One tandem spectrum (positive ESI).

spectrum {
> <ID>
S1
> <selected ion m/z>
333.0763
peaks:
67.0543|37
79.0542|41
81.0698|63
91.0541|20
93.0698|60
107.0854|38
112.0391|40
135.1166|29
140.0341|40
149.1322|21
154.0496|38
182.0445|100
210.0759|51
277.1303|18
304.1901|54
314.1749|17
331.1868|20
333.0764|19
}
Ion formula probably C20H13O5+. A better scan would help confirm this. Observed at 321 s.

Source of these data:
MS platform: Q Exactive
Method: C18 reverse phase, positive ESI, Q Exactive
Run type: pooled QC
Title: Chemical and Genetic Fungal Diversity
